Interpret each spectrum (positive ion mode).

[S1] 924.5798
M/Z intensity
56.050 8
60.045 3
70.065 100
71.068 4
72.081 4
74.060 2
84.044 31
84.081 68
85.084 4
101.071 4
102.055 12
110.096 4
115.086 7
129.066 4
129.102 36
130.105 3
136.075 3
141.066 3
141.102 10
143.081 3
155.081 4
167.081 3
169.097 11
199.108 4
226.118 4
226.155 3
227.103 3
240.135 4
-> Fragments with one fitting formula: 169.097 C8H13N2O2+, 141.102 C7H13N2O+, 129.102 C6H13N2O+, 115.086 C5H11N2O+, 102.055 C4H8NO2+, 84.081 C5H10N+, 84.044 C4H6NO+, 70.065 C4H8N+, 56.050 C3H6N+. Possible markers: 84.081 (lysine or pipecolate immonium), 84.044 (glutamate or glutamine fragment), 70.065 (proline immonium). RT 226 s.

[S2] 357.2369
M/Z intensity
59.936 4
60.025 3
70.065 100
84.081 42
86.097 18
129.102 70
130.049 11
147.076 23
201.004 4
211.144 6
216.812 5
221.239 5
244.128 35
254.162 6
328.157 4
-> Fragments with one fitting formula: 147.076 C5H11N2O3+, 130.049 C5H8NO3+, 129.102 C6H13N2O+, 86.097 C5H12N+, 84.081 C5H10N+, 70.065 C4H8N+. Possible markers: 86.097 (leucine or isoleucine immonium), 84.081 (lysine or pipecolate immonium), 70.065 (proline immonium). Tentative formulas, best first: C18H33N2O5+ (score 0.19, explains 70%). RT 180 s.

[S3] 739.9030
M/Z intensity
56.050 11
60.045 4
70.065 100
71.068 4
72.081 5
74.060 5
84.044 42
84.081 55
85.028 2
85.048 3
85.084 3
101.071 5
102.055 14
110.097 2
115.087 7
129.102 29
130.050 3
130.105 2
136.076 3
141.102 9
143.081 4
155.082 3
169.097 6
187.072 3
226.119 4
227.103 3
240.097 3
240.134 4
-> Fragments with one fitting formula: 141.102 C7H13N2O+, 129.102 C6H13N2O+, 115.087 C5H11N2O+, 102.055 C4H8NO2+, 101.071 C4H9N2O+, 84.081 C5H10N+, 84.044 C4H6NO+, 72.081 C4H10N+, 70.065 C4H8N+, 56.050 C3H6N+. Possible markers: 84.081 (lysine or pipecolate immonium), 84.044 (glutamate or glutamine fragment), 70.065 (proline immonium). RT 227 s.

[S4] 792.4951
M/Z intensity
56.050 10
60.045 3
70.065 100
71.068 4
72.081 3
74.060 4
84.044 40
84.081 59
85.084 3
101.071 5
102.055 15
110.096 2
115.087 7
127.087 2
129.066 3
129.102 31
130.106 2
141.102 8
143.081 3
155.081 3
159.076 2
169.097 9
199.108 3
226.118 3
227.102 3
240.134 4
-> Fragments with one fitting formula: 169.097 C8H13N2O2+, 141.102 C7H13N2O+, 129.102 C6H13N2O+, 115.087 C5H11N2O+, 102.055 C4H8NO2+, 101.071 C4H9N2O+, 84.081 C5H10N+, 84.044 C4H6NO+, 70.065 C4H8N+, 56.050 C3H6N+. Possible markers: 84.081 (lysine or pipecolate immonium), 84.044 (glutamate or glutamine fragment), 70.065 (proline immonium). RT 221 s.

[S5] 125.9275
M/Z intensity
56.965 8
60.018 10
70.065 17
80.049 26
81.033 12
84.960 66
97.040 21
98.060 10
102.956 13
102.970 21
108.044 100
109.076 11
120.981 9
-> Unassigned. RT 248 s.

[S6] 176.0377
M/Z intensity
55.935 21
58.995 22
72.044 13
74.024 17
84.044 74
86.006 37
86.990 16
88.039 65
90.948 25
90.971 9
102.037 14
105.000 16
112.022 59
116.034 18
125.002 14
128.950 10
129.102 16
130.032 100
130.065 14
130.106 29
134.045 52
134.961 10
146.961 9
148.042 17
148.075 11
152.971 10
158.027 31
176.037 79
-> Composition C6H10NO3S+; not identified further. A better scan would help confirm this. RT 77 s.
Fragment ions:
  176.037 C6H10NO3S+ precursor
  158.027 C6H8NO2S+
  148.042 C5H10NO2S+
  130.032 C5H8NOS+
  116.034 C4H6NO3+
  112.022 C5H6NS+
  105.000 C3H5O2S+
  102.037 C4H8NS+
  88.039 C3H6NO2+
  86.990 C3H3OS+
  86.006 C3H4NS+
  84.044 C4H6NO+
  74.024 C2H4NO2+
  72.044 C3H6NO+
  58.995 C2H3S+

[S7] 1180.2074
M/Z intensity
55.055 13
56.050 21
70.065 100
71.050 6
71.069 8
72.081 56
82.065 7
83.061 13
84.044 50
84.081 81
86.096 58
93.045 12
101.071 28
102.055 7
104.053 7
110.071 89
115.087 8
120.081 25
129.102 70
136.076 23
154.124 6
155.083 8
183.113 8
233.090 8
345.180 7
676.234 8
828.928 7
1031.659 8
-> Fragments with one fitting formula: 136.076 C8H10NO+, 129.102 C6H13N2O+, 120.081 C8H10N+, 115.087 C5H11N2O+, 110.071 C5H8N3+, 102.055 C4H8NO2+, 101.071 C4H9N2O+, 93.045 C5H5N2+, 86.096 C5H12N+, 84.081 C5H10N+, 84.044 C4H6NO+, 83.061 C4H7N2+, 82.065 C5H8N+, 72.081 C4H10N+, 70.065 C4H8N+, 56.050 C3H6N+, 55.055 C4H7+. Possible markers: 136.076 (tyrosine immonium), 120.081 (phenylalanine immonium), 110.071 (histidine immonium). RT 270 s.

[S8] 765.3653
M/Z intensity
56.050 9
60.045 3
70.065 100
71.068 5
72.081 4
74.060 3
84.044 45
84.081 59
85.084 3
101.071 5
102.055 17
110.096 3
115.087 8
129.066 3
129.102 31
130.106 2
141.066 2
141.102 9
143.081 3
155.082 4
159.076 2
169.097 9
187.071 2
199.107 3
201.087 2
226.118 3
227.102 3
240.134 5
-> Fragments with one fitting formula: 169.097 C8H13N2O2+, 141.102 C7H13N2O+, 129.102 C6H13N2O+, 115.087 C5H11N2O+, 102.055 C4H8NO2+, 101.071 C4H9N2O+, 84.081 C5H10N+, 84.044 C4H6NO+, 70.065 C4H8N+, 56.050 C3H6N+. Possible markers: 84.081 (lysine or pipecolate immonium), 84.044 (glutamate or glutamine fragment), 70.065 (proline immonium). RT 221 s.

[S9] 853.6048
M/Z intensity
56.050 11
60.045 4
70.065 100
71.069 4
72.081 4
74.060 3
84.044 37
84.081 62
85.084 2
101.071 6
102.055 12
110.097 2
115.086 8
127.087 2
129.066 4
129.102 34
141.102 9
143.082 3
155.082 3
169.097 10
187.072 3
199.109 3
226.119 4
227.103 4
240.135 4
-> Fragments with one fitting formula: 169.097 C8H13N2O2+, 141.102 C7H13N2O+, 129.102 C6H13N2O+, 115.086 C5H11N2O+, 102.055 C4H8NO2+, 101.071 C4H9N2O+, 84.081 C5H10N+, 84.044 C4H6NO+, 70.065 C4H8N+, 56.050 C3H6N+. Possible markers: 84.081 (lysine or pipecolate immonium), 84.044 (glutamate or glutamine fragment), 70.065 (proline immonium). RT 227 s.

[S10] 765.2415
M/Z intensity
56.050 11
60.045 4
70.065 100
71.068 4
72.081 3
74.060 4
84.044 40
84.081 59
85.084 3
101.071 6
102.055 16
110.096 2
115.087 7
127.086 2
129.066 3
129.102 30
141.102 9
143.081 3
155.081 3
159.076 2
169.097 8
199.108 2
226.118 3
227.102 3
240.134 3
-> Fragments with one fitting formula: 169.097 C8H13N2O2+, 141.102 C7H13N2O+, 129.102 C6H13N2O+, 115.087 C5H11N2O+, 102.055 C4H8NO2+, 101.071 C4H9N2O+, 84.081 C5H10N+, 84.044 C4H6NO+, 70.065 C4H8N+, 56.050 C3H6N+. Possible markers: 84.081 (lysine or pipecolate immonium), 84.044 (glutamate or glutamine fragment), 70.065 (proline immonium). RT 223 s.

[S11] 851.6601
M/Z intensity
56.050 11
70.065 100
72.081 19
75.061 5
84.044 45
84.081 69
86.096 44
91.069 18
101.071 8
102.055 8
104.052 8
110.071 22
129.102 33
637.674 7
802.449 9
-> Fragments with one fitting formula: 129.102 C6H13N2O+, 110.071 C5H8N3+, 102.055 C4H8NO2+, 101.071 C4H9N2O+, 86.096 C5H12N+, 84.081 C5H10N+, 84.044 C4H6NO+, 72.081 C4H10N+, 70.065 C4H8N+, 56.050 C3H6N+. Possible markers: 110.071 (histidine immonium), 86.096 (leucine or isoleucine immonium), 84.081 (lysine or pipecolate immonium). RT 261 s.

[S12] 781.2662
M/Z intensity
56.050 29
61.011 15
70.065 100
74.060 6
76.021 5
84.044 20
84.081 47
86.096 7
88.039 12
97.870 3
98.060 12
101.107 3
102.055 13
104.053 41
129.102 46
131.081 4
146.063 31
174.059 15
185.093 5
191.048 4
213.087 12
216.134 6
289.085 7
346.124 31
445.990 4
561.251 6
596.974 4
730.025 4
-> Fragments with one fitting formula: 129.102 C6H13N2O+, 102.055 C4H8NO2+, 98.060 C5H8NO+, 88.039 C3H6NO2+, 86.096 C5H12N+, 84.081 C5H10N+, 84.044 C4H6NO+, 74.060 C3H8NO+, 70.065 C4H8N+, 56.050 C3H6N+. Possible markers: 84.081 (lysine or pipecolate immonium), 84.044 (glutamate or glutamine fragment), 70.065 (proline immonium). RT 222 s.

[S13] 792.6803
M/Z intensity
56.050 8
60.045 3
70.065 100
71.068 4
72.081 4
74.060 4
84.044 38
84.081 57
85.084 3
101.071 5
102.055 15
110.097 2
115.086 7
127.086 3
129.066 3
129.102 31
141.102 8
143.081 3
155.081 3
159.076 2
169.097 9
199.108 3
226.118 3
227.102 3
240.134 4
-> Fragments with one fitting formula: 169.097 C8H13N2O2+, 141.102 C7H13N2O+, 129.102 C6H13N2O+, 115.086 C5H11N2O+, 102.055 C4H8NO2+, 101.071 C4H9N2O+, 84.081 C5H10N+, 84.044 C4H6NO+, 70.065 C4H8N+, 56.050 C3H6N+. Possible markers: 84.081 (lysine or pipecolate immonium), 84.044 (glutamate or glutamine fragment), 70.065 (proline immonium). RT 225 s.

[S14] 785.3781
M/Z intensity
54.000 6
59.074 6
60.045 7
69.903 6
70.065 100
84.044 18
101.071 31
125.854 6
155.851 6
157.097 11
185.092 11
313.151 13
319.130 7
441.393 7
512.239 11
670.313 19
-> Fragments with one fitting formula: 157.097 C7H13N2O2+, 101.071 C4H9N2O+, 84.044 C4H6NO+, 70.065 C4H8N+, 60.045 C2H6NO+. Possible markers: 84.044 (glutamate or glutamine fragment), 70.065 (proline immonium). RT 179 s.

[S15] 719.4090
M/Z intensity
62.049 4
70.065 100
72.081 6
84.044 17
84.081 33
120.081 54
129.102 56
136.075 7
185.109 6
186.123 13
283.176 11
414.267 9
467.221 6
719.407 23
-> Fragments with one fitting formula: 136.075 C8H10NO+, 129.102 C6H13N2O+, 120.081 C8H10N+, 84.081 C5H10N+, 84.044 C4H6NO+, 72.081 C4H10N+, 70.065 C4H8N+. Possible markers: 120.081 (phenylalanine immonium), 84.081 (lysine or pipecolate immonium), 84.044 (glutamate or glutamine fragment). RT 231 s.

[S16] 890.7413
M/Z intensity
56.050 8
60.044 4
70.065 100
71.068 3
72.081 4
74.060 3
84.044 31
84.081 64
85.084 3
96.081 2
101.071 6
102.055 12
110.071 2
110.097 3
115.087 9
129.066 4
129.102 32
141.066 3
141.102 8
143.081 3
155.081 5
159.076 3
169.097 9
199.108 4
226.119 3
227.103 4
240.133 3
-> Fragments with one fitting formula: 169.097 C8H13N2O2+, 141.102 C7H13N2O+, 129.102 C6H13N2O+, 115.087 C5H11N2O+, 102.055 C4H8NO2+, 101.071 C4H9N2O+, 84.081 C5H10N+, 84.044 C4H6NO+, 70.065 C4H8N+, 56.050 C3H6N+. Possible markers: 84.081 (lysine or pipecolate immonium), 84.044 (glutamate or glutamine fragment), 70.065 (proline immonium). RT 225 s.

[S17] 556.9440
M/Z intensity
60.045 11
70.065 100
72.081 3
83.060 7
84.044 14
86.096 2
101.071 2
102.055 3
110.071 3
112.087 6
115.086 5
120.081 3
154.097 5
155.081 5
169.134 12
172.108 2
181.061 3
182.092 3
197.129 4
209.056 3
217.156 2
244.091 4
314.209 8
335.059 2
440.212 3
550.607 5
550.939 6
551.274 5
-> Fragments with one fitting formula: 169.134 C9H17N2O+, 155.081 C7H11N2O2+, 154.097 C7H12N3O+, 115.086 C5H11N2O+, 112.087 C5H10N3+, 84.044 C4H6NO+, 83.060 C4H7N2+, 70.065 C4H8N+, 60.045 C2H6NO+. Possible markers: 70.065 (proline immonium). RT 216 s.

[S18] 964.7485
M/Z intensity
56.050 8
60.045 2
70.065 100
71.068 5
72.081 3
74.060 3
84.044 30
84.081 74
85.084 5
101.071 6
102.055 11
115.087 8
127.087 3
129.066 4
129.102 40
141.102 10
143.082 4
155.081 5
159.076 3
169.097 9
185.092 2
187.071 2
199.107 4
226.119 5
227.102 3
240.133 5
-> Fragments with one fitting formula: 169.097 C8H13N2O2+, 141.102 C7H13N2O+, 129.102 C6H13N2O+, 115.087 C5H11N2O+, 102.055 C4H8NO2+, 101.071 C4H9N2O+, 84.081 C5H10N+, 84.044 C4H6NO+, 70.065 C4H8N+, 56.050 C3H6N+. Possible markers: 84.081 (lysine or pipecolate immonium), 84.044 (glutamate or glutamine fragment), 70.065 (proline immonium). RT 224 s.

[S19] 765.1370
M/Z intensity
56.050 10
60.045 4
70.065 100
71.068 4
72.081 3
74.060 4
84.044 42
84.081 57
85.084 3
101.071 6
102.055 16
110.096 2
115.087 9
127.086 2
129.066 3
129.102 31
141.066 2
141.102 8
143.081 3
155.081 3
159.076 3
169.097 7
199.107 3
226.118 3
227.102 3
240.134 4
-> Fragments with one fitting formula: 169.097 C8H13N2O2+, 141.102 C7H13N2O+, 129.102 C6H13N2O+, 115.087 C5H11N2O+, 102.055 C4H8NO2+, 101.071 C4H9N2O+, 84.081 C5H10N+, 84.044 C4H6NO+, 70.065 C4H8N+, 56.050 C3H6N+. Possible markers: 84.081 (lysine or pipecolate immonium), 84.044 (glutamate or glutamine fragment), 70.065 (proline immonium). RT 222 s.

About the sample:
Species: Mus musculus
MS platform: Q Exactive
Genotype: Baat knockout
Extract: 70% methanol
Material: feces
Project: BAAT knockout mouse metabolome
